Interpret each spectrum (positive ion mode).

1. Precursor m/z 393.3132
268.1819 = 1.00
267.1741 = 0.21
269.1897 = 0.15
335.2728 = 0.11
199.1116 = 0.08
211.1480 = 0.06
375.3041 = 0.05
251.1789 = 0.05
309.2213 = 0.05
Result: Ion formula probably C28H41O+. This scan alone may not settle the call. tR 495 s.
Annotated peaks: 375.3041: C28H39+ (loss of H2O); 335.2728: C25H35+ (loss of C3H6O); 309.2213: C22H29O+ (loss of C6H12); 269.1897: C19H25O+ (loss of C9H16); 268.1819: C19H24O+•; 267.1741: C19H23O+ (loss of C9H18); 251.1789: C19H23+ (loss of C9H18O); 211.1480: C16H19+ (loss of C12H22O); 199.1116: C14H15O+ (loss of C14H26)

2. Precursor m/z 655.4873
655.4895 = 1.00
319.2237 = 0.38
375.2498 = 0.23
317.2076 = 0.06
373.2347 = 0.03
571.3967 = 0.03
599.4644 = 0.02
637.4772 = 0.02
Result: Ion formula probably C39H68NaO6+. tR 496 s.
Annotated peaks: 655.4895: precursor; 637.4772: C39H66NaO5+ (loss of H2O); 571.3967: C33H56NaO6+ (loss of C6H12); 375.2498: C21H36NaO4+; 373.2347: C21H34NaO4+; 319.2237: C18H32NaO3+; 317.2076: C18H30NaO3+

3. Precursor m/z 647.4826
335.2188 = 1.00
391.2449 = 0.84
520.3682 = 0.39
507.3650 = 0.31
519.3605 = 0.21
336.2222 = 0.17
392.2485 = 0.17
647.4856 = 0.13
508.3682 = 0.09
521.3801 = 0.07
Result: Likely formula C37H68O7 ([M+Na]+, ion C37H68NaO7+). Class: Glycerolipids. tR 496 s.
Annotated peaks: 647.4856: precursor; 521.3801: C29H54NaO6+ (loss of C8H14O); 507.3650: C28H52NaO6+ (loss of C9H16O); 391.2449: C21H36NaO5+; 335.2188: C18H32NaO4+

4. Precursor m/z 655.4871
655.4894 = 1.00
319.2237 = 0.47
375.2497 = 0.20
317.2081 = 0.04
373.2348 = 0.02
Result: Likely formula C39H68O6 ([M+Na]+, ion C39H68NaO6+). tR 497 s.
Annotated peaks: 655.4894: precursor; 375.2497: C21H36NaO4+; 373.2348: C21H34NaO4+; 319.2237: C18H32NaO3+; 317.2081: C18H30NaO3+

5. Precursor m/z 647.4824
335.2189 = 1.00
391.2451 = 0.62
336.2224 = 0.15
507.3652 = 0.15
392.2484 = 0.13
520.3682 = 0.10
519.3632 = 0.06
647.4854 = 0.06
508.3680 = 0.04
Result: Likely formula C37H68O7 ([M+Na]+, ion C37H68NaO7+). Class: Glycerolipids. tR 497 s.
Annotated peaks: 647.4854: precursor; 519.3632: C29H52NaO6+ (loss of C8H16O); 507.3652: C28H52NaO6+ (loss of C9H16O); 391.2451: C21H36NaO5+; 335.2189: C18H32NaO4+

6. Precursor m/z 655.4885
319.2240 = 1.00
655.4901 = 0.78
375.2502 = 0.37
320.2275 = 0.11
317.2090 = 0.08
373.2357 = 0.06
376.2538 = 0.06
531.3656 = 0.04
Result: Likely formula C39H68O6 ([M+Na]+, ion C39H68NaO6+). tR 498 s.
Annotated peaks: 655.4901: precursor; 375.2502: C21H36NaO4+; 373.2357: C23H33O4+; 319.2240: C18H32NaO3+; 317.2090: C18H30NaO3+

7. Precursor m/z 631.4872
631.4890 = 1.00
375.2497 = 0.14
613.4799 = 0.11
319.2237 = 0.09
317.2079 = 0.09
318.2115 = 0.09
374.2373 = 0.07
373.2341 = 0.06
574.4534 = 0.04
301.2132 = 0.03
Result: Likely formula C37H68O6 ([M+Na]+, ion C37H68NaO6+). Class: Glycerolipids. tR 499 s.
Annotated peaks: 631.4890: precursor; 613.4799: C37H66NaO5+ (loss of H2O); 375.2497: C21H36NaO4+; 373.2341: C21H34NaO4+; 319.2237: C18H32NaO3+; 317.2079: C18H30NaO3+; 301.2132: C18H30NaO2+

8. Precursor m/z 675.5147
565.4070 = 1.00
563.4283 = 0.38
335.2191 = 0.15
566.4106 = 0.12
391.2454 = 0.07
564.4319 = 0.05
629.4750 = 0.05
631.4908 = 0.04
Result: Tentative formulas, best first: C39H72NaO7+ 0.25. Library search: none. tR 503 s.

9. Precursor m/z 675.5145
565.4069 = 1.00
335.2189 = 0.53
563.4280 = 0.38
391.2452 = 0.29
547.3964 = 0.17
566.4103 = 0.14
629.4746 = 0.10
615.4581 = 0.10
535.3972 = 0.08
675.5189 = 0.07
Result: Precursor loses C2H6O to 629.4746. Tentative formulas, best first: C39H72NaO7+ 0.23. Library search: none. tR 505 s.

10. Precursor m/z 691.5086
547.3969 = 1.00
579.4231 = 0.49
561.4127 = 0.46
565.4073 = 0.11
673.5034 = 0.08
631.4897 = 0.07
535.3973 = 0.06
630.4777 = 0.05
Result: Ion formula probably C39H72NaO8+. tR 506 s.
Annotated peaks: 631.4897: C37H68NaO6+ (loss of C2H4O2); 561.4127: C32H58NaO6+ (loss of C7H14O2); 547.3969: C31H56NaO6+ (loss of C8H16O2)

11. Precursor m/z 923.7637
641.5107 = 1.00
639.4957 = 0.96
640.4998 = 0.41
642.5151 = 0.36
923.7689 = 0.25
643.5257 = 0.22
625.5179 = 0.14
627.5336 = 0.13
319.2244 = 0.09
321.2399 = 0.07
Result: Likely formula C57H104O7 ([M+Na]+, ion C57H104NaO7+). Class: Glycerolipids. tR 508 s.
Annotated peaks: 923.7689: precursor; 643.5257: C39H72NaO5+; 641.5107: C39H70NaO5+; 639.4957: C39H68NaO5+; 627.5336: C41H71O4+; 625.5179: C41H69O4+; 321.2399: C18H34NaO3+; 319.2244: C18H32NaO3+

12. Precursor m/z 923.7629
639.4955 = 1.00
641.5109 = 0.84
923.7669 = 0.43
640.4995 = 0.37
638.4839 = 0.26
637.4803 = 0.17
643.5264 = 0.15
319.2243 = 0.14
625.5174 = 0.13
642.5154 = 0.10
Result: Likely formula C57H104O7 ([M+Na]+, ion C57H104NaO7+). Class: Glycerolipids. tR 509 s.
Annotated peaks: 923.7669: precursor; 639.4955: C39H68NaO5+; 637.4803: C39H66NaO5+; 319.2243: C18H32NaO3+

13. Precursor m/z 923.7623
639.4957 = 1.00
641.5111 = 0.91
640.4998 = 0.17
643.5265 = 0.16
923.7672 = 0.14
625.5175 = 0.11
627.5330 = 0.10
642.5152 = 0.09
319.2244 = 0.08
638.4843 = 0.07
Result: Likely formula C57H104O7 ([M+Na]+, ion C57H104NaO7+). Class: Glycerolipids. tR 510 s.
Annotated peaks: 923.7672: precursor; 639.4957: C39H68NaO5+; 319.2244: C18H32NaO3+

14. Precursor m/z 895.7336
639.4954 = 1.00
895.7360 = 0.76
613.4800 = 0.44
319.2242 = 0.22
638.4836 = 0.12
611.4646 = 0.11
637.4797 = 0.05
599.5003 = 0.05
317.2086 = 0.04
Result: Ion formula probably C55H100NaO7+. tR 511 s.
Annotated peaks: 895.7360: precursor; 639.4954: C39H68NaO5+; 637.4797: C39H66NaO5+; 611.4646: C37H64NaO5+; 599.5003: C37H68NaO4+; 319.2242: C18H32NaO3+; 317.2086: C18H30NaO3+

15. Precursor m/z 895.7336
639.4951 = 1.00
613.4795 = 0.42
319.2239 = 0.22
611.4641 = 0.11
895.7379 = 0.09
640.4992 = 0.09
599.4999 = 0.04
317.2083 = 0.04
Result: Ion formula probably C55H100NaO7+. tR 511 s.
Annotated peaks: 895.7379: precursor; 639.4951: C39H68NaO5+; 613.4795: C37H66NaO5+; 611.4641: C37H64NaO5+; 599.4999: C37H68NaO4+; 319.2239: C18H32NaO3+; 317.2083: C18H30NaO3+

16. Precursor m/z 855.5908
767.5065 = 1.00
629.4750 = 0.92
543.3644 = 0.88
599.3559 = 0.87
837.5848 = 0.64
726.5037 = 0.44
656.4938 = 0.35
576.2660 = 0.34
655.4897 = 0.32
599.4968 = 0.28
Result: Precursor loses H2O to 837.5848. No formula scored well. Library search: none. tR 514 s.

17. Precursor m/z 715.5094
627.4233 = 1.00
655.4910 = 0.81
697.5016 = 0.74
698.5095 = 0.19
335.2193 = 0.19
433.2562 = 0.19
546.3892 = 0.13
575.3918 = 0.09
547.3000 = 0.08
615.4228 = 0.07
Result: Likely formula C41H72O8 ([M+Na]+, ion C41H72NaO8+). tR 515 s.
Annotated peaks: 698.5095: C41H71NaO7+•; 697.5016: C41H70NaO7+ (loss of H2O); 627.4233: C36H60NaO7+ (loss of C5H12O); 615.4228: C35H60NaO7+ (loss of C6H12O); 433.2562: C23H38NaO6+; 335.2193: C18H32NaO4+

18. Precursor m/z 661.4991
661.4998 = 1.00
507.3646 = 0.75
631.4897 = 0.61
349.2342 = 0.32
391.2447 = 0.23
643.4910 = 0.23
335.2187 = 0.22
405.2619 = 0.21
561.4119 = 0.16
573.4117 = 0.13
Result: Precursor loses H2O to 643.4910, CH2O to 631.4897. No formula scored well. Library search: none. tR 516 s.

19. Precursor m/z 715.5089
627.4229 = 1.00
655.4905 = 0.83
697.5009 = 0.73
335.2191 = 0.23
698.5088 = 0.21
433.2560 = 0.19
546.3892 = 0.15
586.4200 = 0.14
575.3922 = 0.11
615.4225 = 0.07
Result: Likely formula C41H72O8 ([M+Na]+, ion C41H72NaO8+). tR 516 s.
Annotated peaks: 698.5088: C41H71NaO7+•; 697.5009: C41H70NaO7+ (loss of H2O); 655.4905: C39H68NaO6+ (loss of C2H4O2); 627.4229: C36H60NaO7+ (loss of C5H12O); 615.4225: C35H60NaO7+ (loss of C6H12O); 586.4200: C34H59NaO6+•; 433.2560: C23H38NaO6+; 335.2191: C18H32NaO4+

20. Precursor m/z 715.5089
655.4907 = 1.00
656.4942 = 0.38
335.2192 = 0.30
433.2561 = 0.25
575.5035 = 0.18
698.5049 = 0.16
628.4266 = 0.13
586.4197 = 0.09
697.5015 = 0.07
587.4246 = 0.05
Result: Likely formula C41H72O8 ([M+Na]+, ion C41H72NaO8+). tR 516 s.
Annotated peaks: 697.5015: C41H70NaO7+ (loss of H2O); 655.4907: C39H68NaO6+ (loss of C2H4O2); 575.5035: C37H67O4+ (loss of C4H5NaO4); 433.2561: C23H38NaO6+; 335.2192: C18H32NaO4+

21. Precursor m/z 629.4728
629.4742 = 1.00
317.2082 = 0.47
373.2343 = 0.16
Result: Ion formula probably C37H66NaO6+. tR 518 s.
Annotated peaks: 629.4742: precursor; 373.2343: C21H34NaO4+; 317.2082: C18H30NaO3+

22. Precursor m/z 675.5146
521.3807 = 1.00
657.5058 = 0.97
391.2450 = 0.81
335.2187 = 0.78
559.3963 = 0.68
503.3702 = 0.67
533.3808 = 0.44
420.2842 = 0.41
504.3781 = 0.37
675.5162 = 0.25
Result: Precursor loses H2O to 657.5058. Tentative formulas, best first: C39H72NaO7+ 0.43. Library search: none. tR 519 s.

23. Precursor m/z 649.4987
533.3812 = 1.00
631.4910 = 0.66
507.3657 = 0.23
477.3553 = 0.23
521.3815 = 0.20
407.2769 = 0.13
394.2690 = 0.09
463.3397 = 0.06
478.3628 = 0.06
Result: Precursor loses H2O to 631.4910. Tentative formulas, best first: C37H70NaO7+ 0.40. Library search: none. tR 519 s.

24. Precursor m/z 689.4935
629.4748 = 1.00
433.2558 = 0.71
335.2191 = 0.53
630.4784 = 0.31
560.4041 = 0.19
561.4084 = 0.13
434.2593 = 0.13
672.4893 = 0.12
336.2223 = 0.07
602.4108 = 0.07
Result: Ion formula probably C39H70NaO8+. tR 519 s.
Annotated peaks: 629.4748: C37H66NaO6+ (loss of C2H4O2); 560.4041: C32H57NaO6+•; 433.2558: C23H38NaO6+; 335.2191: C18H32NaO4+

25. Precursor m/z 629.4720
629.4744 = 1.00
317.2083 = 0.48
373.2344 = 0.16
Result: Ion formula probably C37H66NaO6+. tR 519 s.
Annotated peaks: 629.4744: precursor; 373.2344: C21H34NaO4+; 317.2083: C18H30NaO3+

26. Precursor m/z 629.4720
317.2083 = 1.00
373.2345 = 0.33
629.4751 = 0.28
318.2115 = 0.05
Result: Ion formula probably C37H66NaO6+. tR 520 s.
Annotated peaks: 629.4751: precursor; 373.2345: C21H34NaO4+; 317.2083: C18H30NaO3+

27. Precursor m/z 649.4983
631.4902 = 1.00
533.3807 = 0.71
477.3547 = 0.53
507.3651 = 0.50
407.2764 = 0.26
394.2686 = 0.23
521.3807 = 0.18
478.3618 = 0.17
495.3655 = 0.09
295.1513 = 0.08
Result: Precursor loses H2O to 631.4902. Tentative formulas, best first: C37H70NaO7+ 0.38; C43H69O2S+ 0.09. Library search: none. tR 520 s.

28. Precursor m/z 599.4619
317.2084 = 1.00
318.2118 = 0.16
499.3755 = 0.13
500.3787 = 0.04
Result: Likely formula C36H64O5 ([M+Na]+, ion C36H64NaO5+). Class: Fatty Acyls. tR 524 s.
Annotated peaks: 499.3755: C30H52NaO4+ (loss of C6H12O); 317.2084: C18H30NaO3+

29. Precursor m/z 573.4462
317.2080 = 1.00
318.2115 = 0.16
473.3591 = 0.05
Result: Ion formula probably C34H62NaO5+. tR 524 s.
Annotated peaks: 473.3591: C28H50NaO4+ (loss of C6H12O); 317.2080: C18H30NaO3+

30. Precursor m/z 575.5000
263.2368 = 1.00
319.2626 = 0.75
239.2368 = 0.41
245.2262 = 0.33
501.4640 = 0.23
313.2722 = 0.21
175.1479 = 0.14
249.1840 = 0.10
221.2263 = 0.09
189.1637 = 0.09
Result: Ion formula probably C37H67O4+. tR 531 s.
Annotated peaks: 319.2626: C21H35O2+; 313.2722: C19H37O3+; 263.2368: C18H31O+; 249.1840: C16H25O2+; 245.2262: C18H29+; 239.2368: C16H31O+; 221.2263: C16H29+; 189.1637: C14H21+; 175.1479: C13H19+

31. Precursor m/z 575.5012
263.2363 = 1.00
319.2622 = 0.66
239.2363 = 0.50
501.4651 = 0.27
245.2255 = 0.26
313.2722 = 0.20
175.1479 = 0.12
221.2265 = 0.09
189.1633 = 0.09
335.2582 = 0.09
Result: Ion formula probably C37H67O4+. tR 532 s.
Annotated peaks: 501.4651: C34H61O2+ (loss of C3H6O2); 335.2582: C21H35O3+; 319.2622: C21H35O2+; 313.2722: C19H37O3+; 263.2363: C18H31O+; 245.2255: C18H29+; 239.2363: C16H31O+; 221.2265: C16H29+; 189.1633: C14H21+; 175.1479: C13H19+

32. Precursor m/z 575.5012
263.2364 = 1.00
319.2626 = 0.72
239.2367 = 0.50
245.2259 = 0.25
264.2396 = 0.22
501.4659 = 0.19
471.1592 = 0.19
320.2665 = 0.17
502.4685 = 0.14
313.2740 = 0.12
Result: Ion formula probably C37H67O4+. tR 533 s.
Annotated peaks: 501.4659: C34H61O2+ (loss of C3H6O2); 319.2626: C21H35O2+; 313.2740: C19H37O3+; 263.2364: C18H31O+; 245.2259: C18H29+; 239.2367: C16H31O+

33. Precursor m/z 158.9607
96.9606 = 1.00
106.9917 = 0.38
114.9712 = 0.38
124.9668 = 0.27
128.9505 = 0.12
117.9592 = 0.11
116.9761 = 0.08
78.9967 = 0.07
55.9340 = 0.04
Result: Likely inorganic or metal-containing ion. tR 535 s.

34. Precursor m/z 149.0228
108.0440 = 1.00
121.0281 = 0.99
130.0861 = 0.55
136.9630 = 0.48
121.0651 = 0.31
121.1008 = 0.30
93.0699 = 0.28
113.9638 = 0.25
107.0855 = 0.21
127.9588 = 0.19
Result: Ion formula probably C8H5O3+. May be an in-source fragment. Much of the strong signal is not assigned to this ion. tR 541 s.

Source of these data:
Organism: Aspergillus sp. 3G and Phellinus noxius
Instrument: LTQ Orbitrap Elite
Preparation in this study: Coculture extract analysed by LC-MS/MS on an LTQ Orbitrap Elite in positive mode.
Method: positive mode, LTQ Orbitrap Elite
Treatment: co-culture with Phellinus noxius
Strain: 3G
Dataset: Aspergillus 3G cocultured with Phellinus noxius
